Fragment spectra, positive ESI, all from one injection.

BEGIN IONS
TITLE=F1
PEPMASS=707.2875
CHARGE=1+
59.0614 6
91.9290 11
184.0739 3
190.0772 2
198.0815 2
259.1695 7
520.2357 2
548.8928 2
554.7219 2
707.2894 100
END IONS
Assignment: Tentative composition C34H54KO9P2+. This ion alone may not settle the call. Retention time: 290 s.

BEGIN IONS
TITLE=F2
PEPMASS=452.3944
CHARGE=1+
57.0707 4
59.0614 9
71.0862 5 C5H11+
73.0291 5 C3H5O2+
85.1018 4
89.0605 100
90.0637 2
91.9309 5
133.0864 51
145.1229 2
155.0705 2
177.1128 8
195.1226 6 C8H19O5+
239.1494 89 C10H23O6+
239.1740 2
240.1533 8
407.3377 3
END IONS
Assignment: [M+NH4]+ of C24H50O6; probably CCCCCCCCCCCCCCOCCOCCOCCOCCOCCO or a near isomer. Likely class: Organooxygen compounds. Confidence 0.74. Retention time: 290 s.
Structure candidates for C24H50O6 [M+NH4]+, most likely first: 74% CCCCCCCCCCCCCCOCCOCCOCCOCCOCCO; 26% something else

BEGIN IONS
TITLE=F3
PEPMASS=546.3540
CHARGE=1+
57.0707 5 C4H9+
59.0612 4
71.0862 4 C5H11+
85.1020 2
86.0972 26 C5H12N+
88.1128 2
91.9288 5
95.0861 5 C7H11+
104.1077 100 C5H14NO+
105.1111 2
119.0857 4
146.9822 36 C2H5NaO4P+
184.0739 5
341.3056 16 C21H41O3+
487.2809 52 C23H45NaO7P+ (loss of C3H9N)
488.2820 10
546.3542 70 precursor
END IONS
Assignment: Ion C26H54NNaO7P+, likely [M+Na]+ of C26H54NO7P; structure open. Likely class: Glycerophospholipids. Confidence 0.96. Retention time: 290 s.

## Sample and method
Species: Homo sapiens
Mass spectrometer: Q-Exactive
Preparation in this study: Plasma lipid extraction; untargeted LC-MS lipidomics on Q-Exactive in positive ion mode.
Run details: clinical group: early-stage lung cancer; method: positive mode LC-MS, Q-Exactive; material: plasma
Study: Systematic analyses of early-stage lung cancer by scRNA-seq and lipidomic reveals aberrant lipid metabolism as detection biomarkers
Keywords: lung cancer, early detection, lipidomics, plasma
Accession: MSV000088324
